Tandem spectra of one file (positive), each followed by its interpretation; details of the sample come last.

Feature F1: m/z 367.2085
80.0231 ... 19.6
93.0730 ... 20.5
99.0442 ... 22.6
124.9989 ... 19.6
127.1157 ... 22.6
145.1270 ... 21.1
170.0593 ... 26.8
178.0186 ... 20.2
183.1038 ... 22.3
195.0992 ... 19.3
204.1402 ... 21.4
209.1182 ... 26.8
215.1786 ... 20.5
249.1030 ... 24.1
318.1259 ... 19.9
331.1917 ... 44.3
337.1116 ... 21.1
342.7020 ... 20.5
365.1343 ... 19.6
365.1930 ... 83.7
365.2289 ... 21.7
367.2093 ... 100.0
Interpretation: Best ion formula, uncertain: C18H32NaO6+. This scan alone may not settle the call. RT 4.1 min.

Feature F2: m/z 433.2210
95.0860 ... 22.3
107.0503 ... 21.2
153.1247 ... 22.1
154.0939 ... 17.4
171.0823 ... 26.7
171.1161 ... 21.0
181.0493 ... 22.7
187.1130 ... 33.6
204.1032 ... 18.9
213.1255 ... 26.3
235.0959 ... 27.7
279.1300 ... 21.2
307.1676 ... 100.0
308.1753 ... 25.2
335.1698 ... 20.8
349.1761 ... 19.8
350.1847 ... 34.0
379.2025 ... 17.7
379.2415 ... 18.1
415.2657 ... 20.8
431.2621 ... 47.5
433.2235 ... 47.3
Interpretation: Best ion formula, uncertain: C24H33O7+. This scan alone may not settle the call. RT 3.8 min.

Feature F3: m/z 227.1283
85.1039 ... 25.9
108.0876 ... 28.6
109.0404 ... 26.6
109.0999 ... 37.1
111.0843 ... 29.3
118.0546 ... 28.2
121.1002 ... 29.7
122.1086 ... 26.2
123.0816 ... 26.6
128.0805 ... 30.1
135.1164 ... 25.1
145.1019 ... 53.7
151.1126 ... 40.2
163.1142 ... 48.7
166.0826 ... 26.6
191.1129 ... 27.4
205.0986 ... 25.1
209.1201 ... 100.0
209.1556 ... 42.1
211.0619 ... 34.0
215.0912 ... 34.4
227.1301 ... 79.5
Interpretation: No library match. No formula scored well. Low-mass fragments fit 151.1126 C10H15O+, 135.1164 C10H15+. RT 3.9 min.

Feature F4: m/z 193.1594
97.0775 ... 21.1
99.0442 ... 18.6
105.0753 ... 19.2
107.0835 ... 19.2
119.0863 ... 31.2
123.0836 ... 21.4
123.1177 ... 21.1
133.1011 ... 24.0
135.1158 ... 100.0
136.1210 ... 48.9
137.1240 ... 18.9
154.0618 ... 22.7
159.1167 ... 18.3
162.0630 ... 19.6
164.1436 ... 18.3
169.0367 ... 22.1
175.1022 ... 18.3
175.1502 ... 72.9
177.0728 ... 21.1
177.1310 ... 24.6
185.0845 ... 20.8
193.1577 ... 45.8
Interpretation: Composition C13H21O+; not identified further. Much of the strong signal is not assigned to this ion. RT 4.1 min.

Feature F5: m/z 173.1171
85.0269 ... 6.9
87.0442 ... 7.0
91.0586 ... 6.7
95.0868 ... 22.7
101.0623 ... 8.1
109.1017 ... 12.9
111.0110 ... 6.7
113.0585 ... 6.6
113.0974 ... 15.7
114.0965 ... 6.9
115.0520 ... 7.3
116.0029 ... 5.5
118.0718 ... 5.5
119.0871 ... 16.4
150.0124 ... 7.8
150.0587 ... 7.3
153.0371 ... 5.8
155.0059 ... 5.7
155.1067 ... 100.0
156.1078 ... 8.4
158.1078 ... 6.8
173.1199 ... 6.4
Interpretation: C9H17O3+; most likely C9H16O3 as [M+H]+. No structure assigned. This scan alone may not settle the call. Estimated probability 0.76. RT 3.8 min.
Annotated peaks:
155.1067 C9H15O2+ loss of H2O
109.1017 C8H13+ loss of CH2O2 + H2O
87.0442 C4H7O2+ loss of C5H10O

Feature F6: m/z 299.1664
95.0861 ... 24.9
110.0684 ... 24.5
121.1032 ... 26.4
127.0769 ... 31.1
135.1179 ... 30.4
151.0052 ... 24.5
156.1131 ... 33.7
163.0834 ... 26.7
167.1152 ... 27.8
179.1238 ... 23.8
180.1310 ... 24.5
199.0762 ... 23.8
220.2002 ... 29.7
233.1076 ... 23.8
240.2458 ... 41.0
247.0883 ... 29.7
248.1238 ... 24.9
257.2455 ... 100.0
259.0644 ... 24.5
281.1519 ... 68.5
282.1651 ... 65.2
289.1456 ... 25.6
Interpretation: Best ion formula, uncertain: C19H23O3+. This scan alone may not settle the call. Much of the strong signal is not assigned to this ion. RT 3.8 min.

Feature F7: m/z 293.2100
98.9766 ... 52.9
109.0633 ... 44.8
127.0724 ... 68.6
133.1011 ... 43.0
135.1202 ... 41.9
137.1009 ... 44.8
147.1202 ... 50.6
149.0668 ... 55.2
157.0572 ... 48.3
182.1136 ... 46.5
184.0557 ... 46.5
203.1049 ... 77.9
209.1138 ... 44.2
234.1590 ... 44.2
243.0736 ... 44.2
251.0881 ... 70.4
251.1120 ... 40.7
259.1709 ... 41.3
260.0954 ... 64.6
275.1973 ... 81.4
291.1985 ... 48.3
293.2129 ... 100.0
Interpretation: Best ion formula, uncertain: C18H29O3+. This scan alone may not settle the call. Much of the strong signal is not assigned to this ion. RT 3.9 min.

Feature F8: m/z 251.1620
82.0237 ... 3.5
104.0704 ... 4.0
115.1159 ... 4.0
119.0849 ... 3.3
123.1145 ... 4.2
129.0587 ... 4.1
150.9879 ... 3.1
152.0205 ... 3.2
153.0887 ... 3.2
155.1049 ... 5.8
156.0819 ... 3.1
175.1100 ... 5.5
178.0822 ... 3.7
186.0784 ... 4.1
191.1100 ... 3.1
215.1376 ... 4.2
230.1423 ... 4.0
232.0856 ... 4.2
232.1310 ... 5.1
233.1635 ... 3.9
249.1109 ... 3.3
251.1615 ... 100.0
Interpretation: Best ion formula, uncertain: C13H24NaO3+. RT 4.1 min.

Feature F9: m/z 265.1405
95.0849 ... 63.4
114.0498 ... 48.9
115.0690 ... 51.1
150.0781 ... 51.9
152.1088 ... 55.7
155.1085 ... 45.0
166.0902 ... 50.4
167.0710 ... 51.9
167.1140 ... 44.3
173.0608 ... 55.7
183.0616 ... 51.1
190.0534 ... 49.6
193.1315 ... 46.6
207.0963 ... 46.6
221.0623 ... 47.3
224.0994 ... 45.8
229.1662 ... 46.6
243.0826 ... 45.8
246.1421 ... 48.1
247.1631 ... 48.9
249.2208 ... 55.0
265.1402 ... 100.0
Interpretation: Best ion formula, uncertain: C13H22NaO4+. This ion alone may not settle the call. Much of the strong signal is not assigned to this ion. RT 4.0 min.

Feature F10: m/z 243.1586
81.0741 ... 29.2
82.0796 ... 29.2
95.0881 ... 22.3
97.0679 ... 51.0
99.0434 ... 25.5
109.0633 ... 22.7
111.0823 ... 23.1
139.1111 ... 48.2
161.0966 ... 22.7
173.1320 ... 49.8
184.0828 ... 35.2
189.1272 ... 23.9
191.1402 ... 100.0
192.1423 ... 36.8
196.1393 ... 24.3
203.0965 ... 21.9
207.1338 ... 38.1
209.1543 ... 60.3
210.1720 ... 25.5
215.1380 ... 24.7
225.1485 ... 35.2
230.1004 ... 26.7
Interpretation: Best ion formula, uncertain: C13H23O4+. This scan alone may not settle the call. Much of the strong signal is not assigned to this ion. RT 3.9 min.

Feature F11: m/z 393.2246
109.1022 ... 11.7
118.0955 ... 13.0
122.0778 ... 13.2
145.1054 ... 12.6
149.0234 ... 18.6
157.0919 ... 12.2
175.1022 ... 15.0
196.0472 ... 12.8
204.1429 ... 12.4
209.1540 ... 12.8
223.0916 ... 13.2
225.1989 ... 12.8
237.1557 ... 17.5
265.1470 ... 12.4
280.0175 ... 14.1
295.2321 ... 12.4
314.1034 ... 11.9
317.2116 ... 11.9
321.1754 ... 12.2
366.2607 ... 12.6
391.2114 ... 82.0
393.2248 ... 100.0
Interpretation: Best ion formula, uncertain: C20H34NaO6+. This scan alone may not settle the call. RT 4.0 min.

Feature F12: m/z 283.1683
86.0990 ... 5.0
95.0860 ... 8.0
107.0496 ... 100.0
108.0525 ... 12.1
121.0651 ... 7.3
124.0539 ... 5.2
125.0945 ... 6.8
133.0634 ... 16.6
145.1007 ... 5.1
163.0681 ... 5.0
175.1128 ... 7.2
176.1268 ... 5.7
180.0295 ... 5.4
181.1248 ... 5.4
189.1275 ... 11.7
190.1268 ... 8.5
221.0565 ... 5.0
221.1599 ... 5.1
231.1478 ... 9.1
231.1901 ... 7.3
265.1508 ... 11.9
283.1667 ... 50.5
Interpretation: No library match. No formula scored well. Low-mass fragments fit 145.1007 C11H13+, 121.0651 C8H9O+, 107.0496 C7H7O+, 95.0860 C7H11+. RT 3.8 min.

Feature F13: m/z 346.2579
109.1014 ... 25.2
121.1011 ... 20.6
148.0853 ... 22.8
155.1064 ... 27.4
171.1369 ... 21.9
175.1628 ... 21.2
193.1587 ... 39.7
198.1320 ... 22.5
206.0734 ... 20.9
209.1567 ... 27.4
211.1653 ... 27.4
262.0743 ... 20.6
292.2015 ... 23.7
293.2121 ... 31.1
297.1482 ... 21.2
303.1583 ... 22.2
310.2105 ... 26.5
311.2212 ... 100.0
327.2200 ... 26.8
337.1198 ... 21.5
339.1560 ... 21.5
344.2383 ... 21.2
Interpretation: Best ion formula, uncertain: C18H36NO5+. This scan alone may not settle the call. Much of the strong signal is not assigned to this ion. RT 4.0 min.

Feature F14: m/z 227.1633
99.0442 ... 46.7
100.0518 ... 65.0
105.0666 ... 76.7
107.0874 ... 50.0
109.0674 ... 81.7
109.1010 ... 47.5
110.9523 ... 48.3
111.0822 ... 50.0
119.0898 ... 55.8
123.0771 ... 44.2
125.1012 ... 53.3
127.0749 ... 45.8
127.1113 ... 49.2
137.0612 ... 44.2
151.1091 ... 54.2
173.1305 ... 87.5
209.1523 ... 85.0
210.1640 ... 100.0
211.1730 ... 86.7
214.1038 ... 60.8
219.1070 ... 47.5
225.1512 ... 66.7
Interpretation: Best ion formula, uncertain: C13H23O3+. This scan alone may not settle the call. Much of the strong signal is not assigned to this ion. RT 4.0 min.

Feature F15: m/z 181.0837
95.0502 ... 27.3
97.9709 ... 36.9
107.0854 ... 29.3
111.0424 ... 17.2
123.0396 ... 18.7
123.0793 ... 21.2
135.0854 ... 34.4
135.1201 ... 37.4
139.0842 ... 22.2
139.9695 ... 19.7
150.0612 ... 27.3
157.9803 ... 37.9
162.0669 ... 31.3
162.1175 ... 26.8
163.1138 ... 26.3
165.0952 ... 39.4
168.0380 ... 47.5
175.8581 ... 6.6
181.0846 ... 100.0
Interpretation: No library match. No formula scored well. RT 4.0 min.

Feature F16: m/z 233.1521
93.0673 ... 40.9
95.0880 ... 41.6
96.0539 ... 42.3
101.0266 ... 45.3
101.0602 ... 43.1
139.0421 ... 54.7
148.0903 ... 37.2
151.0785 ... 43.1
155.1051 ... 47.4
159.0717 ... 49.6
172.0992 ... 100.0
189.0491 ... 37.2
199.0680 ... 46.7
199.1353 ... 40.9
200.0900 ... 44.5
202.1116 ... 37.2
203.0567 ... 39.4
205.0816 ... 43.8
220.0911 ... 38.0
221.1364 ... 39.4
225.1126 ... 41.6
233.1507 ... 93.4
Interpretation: Composition C13H22NaO2+; not identified further. This ion alone may not settle the call. Much of the strong signal is not assigned to this ion. RT 3.8 min.

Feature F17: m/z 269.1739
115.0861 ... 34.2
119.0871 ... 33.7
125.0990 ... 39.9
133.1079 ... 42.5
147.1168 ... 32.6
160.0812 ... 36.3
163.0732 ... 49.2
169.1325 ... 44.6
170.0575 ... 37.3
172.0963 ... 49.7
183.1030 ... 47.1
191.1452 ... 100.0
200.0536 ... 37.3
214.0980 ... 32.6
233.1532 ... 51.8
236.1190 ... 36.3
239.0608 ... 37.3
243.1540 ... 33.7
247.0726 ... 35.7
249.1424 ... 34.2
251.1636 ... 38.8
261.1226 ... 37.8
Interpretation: Best ion formula, uncertain: C15H25O4+. This scan alone may not settle the call. Much of the strong signal is not assigned to this ion. RT 3.8 min.

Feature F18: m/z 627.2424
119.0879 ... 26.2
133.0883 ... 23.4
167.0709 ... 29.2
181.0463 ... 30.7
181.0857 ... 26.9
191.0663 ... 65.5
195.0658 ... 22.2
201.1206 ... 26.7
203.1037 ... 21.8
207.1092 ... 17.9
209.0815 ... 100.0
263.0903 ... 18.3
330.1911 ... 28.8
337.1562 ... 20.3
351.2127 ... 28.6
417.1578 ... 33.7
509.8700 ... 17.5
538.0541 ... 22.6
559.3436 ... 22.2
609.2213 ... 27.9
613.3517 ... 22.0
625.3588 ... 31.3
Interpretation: Best ion formula, uncertain: C31H40NaO12+. RT 4.0 min.

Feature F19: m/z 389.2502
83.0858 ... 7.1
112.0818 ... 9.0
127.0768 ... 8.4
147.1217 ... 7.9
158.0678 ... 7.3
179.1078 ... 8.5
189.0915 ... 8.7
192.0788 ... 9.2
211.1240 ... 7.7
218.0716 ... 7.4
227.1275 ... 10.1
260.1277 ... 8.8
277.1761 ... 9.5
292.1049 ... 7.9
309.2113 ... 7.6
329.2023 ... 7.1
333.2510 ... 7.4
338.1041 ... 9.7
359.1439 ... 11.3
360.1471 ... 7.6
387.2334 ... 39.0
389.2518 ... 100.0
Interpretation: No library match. No formula scored well. Low-mass fragments fit 83.0858 C6H11+. RT 3.8 min.

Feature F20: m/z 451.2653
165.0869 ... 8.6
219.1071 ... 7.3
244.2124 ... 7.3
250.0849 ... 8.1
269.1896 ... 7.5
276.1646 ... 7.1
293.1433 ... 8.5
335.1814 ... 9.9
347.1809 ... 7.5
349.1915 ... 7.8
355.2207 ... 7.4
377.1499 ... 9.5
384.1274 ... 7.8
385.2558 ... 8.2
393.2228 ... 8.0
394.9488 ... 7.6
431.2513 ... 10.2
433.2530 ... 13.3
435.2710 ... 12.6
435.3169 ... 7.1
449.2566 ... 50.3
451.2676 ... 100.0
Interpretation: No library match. No formula scored well. Neutral losses: H2O to 433.2530. RT 3.8 min.

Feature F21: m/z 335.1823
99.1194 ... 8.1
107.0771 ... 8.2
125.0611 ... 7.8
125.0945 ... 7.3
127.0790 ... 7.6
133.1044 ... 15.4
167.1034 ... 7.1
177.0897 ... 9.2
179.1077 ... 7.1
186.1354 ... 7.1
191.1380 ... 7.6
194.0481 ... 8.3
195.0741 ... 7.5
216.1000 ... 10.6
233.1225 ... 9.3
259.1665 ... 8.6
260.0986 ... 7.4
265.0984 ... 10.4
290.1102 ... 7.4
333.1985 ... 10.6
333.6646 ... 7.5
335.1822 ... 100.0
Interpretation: Best ion formula, uncertain: C17H28NaO5+. This scan alone may not settle the call. RT 4.0 min.

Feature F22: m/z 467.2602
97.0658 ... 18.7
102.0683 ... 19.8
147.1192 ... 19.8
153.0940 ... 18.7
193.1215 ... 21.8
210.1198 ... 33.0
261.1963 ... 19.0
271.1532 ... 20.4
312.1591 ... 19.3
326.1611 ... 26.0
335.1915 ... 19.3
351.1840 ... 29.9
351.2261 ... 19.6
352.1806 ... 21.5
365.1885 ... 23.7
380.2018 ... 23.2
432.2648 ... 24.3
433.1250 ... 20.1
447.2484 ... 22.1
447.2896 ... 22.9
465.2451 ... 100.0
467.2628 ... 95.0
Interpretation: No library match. No formula scored well. Low-mass fragments fit 97.0658 C6H9O+. RT 4.0 min.

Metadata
Source: Homo sapiens
MS platform: maXis
Preparation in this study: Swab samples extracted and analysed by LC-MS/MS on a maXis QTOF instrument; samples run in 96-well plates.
Material: skin of right hand
Study: Amazon skin and environmental samples
Repository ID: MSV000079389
